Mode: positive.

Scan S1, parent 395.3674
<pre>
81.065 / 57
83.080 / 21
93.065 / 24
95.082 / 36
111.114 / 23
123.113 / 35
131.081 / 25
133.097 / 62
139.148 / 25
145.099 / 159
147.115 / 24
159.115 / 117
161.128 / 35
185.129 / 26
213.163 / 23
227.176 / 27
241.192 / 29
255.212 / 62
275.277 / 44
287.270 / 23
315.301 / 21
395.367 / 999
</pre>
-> Best ion formula, uncertain: C29H47+. Eluted at 6.0 min.

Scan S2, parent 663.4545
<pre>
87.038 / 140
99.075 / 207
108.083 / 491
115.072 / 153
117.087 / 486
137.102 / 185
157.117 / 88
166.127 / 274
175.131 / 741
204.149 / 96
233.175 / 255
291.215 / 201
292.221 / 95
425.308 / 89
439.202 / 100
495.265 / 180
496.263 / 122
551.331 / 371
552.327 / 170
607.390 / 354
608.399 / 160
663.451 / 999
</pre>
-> The ion is C42H64O4P+. A better scan would help confirm this. Some main peaks are unassigned, so the spectrum may be mixed. Eluted at 6.3 min.

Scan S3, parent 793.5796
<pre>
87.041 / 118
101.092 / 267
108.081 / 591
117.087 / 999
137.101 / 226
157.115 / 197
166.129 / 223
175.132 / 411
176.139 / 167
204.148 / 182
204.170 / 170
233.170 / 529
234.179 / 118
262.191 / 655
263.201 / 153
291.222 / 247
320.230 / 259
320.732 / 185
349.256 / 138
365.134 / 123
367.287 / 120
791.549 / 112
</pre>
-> Best ion formula, uncertain: C44H83NaO8P+. Another ion of the same compound would help confirm this. Eluted at 6.3 min.

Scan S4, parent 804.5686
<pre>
81.027 / 421
99.074 / 497
117.089 / 471
157.103 / 476
159.137 / 239 "C9H19O2+"
175.129 / 471
185.113 / 454
186.120 / 999
215.146 / 435
233.171 / 478
244.165 / 373 "C11H22N3O3+"
273.187 / 519
302.208 / 401
302.707 / 244
331.228 / 356
389.253 / 361
447.296 / 542
563.378 / 492
621.424 / 249 "C36H62O6P+"
679.455 / 401
795.543 / 339
801.039 / 287
</pre>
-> Best ion formula, uncertain: C45H79N3O7P+. Another ion of the same compound would help confirm this. (p = 0.52). Eluted at 6.3 min.

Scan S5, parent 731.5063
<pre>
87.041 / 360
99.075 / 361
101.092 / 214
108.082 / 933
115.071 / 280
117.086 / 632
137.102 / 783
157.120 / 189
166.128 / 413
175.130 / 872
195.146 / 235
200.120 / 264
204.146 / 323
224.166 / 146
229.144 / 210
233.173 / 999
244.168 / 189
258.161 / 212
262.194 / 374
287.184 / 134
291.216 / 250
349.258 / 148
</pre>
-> Best ion formula, uncertain: C41H73NaO7P+. Another ion of the same compound would help confirm this. Eluted at 6.1 min.

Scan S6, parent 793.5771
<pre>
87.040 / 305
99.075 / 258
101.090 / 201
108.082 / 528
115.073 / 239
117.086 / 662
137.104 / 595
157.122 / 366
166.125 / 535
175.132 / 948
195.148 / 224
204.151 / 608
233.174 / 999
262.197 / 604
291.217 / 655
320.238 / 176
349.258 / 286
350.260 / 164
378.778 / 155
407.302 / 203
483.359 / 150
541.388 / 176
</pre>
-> Best ion formula, uncertain: C44H83NaO8P+. Another ion of the same compound would help confirm this. Eluted at 6.3 min.

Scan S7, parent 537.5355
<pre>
190.906 / 41
281.298 / 248
282.278 / 999 "C18H36NO+"
283.279 / 216
299.305 / 700 "C18H39N2O+"
300.310 / 100
537.537 / 906 "C34H69N2O2+ precursor"
</pre>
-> [M+H]+ of C34H68N2O2; a weak lead is N-[2-(hexadecanoylamino)ethyl]hexadecanamide, CCCCCCCCCCCCCCCC(=O)NCCNC(=O)CCCCCCCCCCCCCCC or something close to it. Class: Fatty Acyls. (p = 0.65). Eluted at 6.0 min.
Chance of each structure for C34H68N2O2 [M+H]+: 65% N-[2-(hexadecanoylamino)ethyl]hexadecanamide, CCCCCCCCCCCCCCCC(=O)NCCNC(=O)CCCCCCCCCCCCCCC | 35% something else

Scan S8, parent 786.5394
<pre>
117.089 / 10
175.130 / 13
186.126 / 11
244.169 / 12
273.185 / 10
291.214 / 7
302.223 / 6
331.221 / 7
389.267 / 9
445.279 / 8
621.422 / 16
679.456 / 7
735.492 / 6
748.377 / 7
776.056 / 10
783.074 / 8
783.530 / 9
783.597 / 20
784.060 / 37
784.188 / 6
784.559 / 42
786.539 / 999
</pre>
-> Best ion formula, uncertain: C46H77NO7P+. Another ion of the same compound would help confirm this. Eluted at 6.2 min.

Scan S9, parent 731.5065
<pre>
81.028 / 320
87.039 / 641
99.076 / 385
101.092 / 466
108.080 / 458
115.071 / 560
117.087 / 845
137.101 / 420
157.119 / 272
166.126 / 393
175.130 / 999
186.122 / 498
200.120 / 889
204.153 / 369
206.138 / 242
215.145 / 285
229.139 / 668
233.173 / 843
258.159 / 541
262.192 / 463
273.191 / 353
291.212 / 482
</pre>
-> Best ion formula, uncertain: C41H73NaO7P+. Another ion of the same compound would help confirm this. Eluted at 6.1 min.

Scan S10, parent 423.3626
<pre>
95.082 / 74
109.098 / 83
121.097 / 93
137.129 / 71
147.116 / 91 "C11H15+"
149.133 / 85 "C11H17+"
175.146 / 68 "C13H19+"
189.160 / 72
191.180 / 65 "C14H23+"
201.161 / 137 "C15H21+"
205.194 / 100 "C15H25+"
217.156 / 70 "C15H21O+"
217.192 / 164 "C16H25+"
219.173 / 265 "C15H23O+"
231.206 / 58
259.203 / 75 "C18H27O+"
313.249 / 75 "C22H33O+"
327.266 / 546 "C23H35O+ (loss of C7H12)"
328.275 / 87
339.267 / 214 "C24H35O+ (loss of C6H12)"
405.355 / 73
423.361 / 999 "C30H47O+ precursor"
</pre>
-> C30H47O+; most likely C30H46O as [M+H]+. No structure assigned. (p = 0.82). Eluted at 6.0 min.

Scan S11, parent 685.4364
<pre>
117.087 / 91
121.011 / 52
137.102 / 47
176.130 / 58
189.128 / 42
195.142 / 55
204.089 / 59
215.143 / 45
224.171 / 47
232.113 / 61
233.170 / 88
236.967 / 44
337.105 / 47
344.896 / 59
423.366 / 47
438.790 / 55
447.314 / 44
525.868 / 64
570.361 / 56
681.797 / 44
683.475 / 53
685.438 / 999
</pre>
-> The ion is C42H63NaO4P+. Another ion of the same compound would help confirm this. Eluted at 6.3 min.

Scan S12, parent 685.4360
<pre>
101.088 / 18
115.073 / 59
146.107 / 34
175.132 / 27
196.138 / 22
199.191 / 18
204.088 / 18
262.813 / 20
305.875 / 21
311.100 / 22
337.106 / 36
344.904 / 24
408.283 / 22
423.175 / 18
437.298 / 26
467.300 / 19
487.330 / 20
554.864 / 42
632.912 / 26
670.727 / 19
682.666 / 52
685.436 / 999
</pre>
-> The ion is C42H63NaO4P+. Another ion of the same compound would help confirm this. Eluted at 6.3 min.

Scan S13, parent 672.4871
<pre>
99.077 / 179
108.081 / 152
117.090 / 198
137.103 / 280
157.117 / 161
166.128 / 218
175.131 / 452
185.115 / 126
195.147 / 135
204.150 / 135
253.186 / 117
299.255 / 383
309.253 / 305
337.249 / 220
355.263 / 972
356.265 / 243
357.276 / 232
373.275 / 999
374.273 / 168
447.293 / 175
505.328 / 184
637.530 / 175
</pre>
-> By mass alone: 108.081 C7H10N+. Eluted at 6.2 min.

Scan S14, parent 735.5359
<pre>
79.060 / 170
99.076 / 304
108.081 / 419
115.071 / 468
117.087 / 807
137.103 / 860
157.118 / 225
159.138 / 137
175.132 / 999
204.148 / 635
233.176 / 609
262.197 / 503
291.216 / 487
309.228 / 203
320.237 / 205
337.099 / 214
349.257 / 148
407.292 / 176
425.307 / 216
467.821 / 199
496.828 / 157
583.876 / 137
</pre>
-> By mass alone: 108.081 C7H10N+. Eluted at 6.0 min.

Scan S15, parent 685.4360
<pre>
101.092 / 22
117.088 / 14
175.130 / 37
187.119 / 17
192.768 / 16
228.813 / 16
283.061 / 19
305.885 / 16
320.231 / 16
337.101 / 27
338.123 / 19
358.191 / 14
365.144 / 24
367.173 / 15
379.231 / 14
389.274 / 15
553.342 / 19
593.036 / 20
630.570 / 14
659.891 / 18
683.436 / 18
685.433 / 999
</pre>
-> The ion is C42H63NaO4P+. Another ion of the same compound would help confirm this. Eluted at 6.3 min.

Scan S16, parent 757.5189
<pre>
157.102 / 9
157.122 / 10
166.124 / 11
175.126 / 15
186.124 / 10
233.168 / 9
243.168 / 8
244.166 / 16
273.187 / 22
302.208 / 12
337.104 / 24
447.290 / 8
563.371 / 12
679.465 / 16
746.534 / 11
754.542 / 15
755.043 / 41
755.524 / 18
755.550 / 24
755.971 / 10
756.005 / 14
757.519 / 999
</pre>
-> Mass differences fit C6H6 to 679.465. By mass alone: 166.124 C10H16NO+. Eluted at 6.1 min.

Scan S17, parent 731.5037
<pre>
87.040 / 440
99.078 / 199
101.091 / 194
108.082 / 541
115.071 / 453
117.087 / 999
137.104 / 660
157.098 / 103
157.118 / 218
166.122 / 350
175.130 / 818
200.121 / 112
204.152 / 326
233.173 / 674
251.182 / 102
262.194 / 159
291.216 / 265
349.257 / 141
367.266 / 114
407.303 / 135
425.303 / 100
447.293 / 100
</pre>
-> Best ion formula, uncertain: C41H73NaO7P+. Another ion of the same compound would help confirm this. Some main peaks are unassigned, so the spectrum may be mixed. Eluted at 6.1 min.

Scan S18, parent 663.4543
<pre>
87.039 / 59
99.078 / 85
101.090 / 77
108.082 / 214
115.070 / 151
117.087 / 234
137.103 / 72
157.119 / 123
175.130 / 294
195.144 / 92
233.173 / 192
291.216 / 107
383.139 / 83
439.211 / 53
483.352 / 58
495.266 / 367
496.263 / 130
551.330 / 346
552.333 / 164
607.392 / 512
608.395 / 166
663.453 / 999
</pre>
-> [M+H]+ of C42H63O4P; a weak lead is Tris(2,4-di-tert-butylphenyl)phosphate, CC(C)(C)c1ccc(OP(=O)(Oc2ccc(C(C)(C)C)cc2C(C)(C)C)Oc2ccc(C(C)(C)C)cc2C(C)(C)C)c(C(C)(C)C)c1 or something close to it. Eluted at 6.3 min.

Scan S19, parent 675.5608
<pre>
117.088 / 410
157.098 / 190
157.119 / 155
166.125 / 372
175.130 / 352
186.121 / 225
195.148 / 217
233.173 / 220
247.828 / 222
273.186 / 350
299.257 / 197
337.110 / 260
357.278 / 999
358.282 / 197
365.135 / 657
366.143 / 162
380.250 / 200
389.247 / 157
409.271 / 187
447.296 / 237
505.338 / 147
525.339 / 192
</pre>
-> Best ion formula, uncertain: C42H75O6+. A better scan would help confirm this. Some main peaks are unassigned, so the spectrum may be mixed. Eluted at 6.3 min.

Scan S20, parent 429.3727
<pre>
85.022 / 33
121.059 / 34
135.107 / 31
161.095 / 26 "C11H13O+"
162.096 / 40
185.096 / 25 "C13H13O+"
185.113 / 25
201.111 / 26
213.163 / 35 "C16H21+"
229.156 / 33 "C16H21O+"
233.228 / 28
257.091 / 30
257.194 / 35
261.112 / 26
357.317 / 27 "C25H41O+ (loss of C4H8O)"
358.807 / 30
411.363 / 321 "C29H47O+ (loss of H2O)"
412.365 / 74
413.367 / 34
427.309 / 35
427.354 / 32
429.371 / 999 "C29H49O2+ precursor"
</pre>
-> Best ion formula, uncertain: C29H49O2+. (p = 0.83). Eluted at 6.1 min.

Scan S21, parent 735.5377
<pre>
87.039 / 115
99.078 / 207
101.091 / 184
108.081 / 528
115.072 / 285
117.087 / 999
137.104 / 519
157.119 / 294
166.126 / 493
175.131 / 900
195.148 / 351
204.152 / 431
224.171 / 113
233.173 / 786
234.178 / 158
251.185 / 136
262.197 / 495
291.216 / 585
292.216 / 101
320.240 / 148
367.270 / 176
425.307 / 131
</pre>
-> By mass alone: 108.081 C7H10N+. Eluted at 6.1 min.

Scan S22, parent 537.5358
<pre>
281.293 / 243 "C18H37N2+"
282.279 / 847 "C18H36NO+"
283.284 / 185
299.305 / 386 "C18H39N2O+"
300.309 / 113
489.797 / 60
537.535 / 999 "C34H69N2O2+ precursor"
</pre>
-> [M+H]+ of C34H68N2O2; a weak lead is N-[2-(hexadecanoylamino)ethyl]hexadecanamide, CCCCCCCCCCCCCCCC(=O)NCCNC(=O)CCCCCCCCCCCCCCC or something close to it. Class: Fatty Acyls. (p = 0.65). Eluted at 6.0 min.
Chance of each structure for C34H68N2O2 [M+H]+: 65% N-[2-(hexadecanoylamino)ethyl]hexadecanamide, CCCCCCCCCCCCCCCC(=O)NCCNC(=O)CCCCCCCCCCCCCCC | 35% something else

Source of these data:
Species: Homo sapiens
Mass spectrometer: maXis
Material: feces
Clinical group: healthy
Study: DrugMetabolism
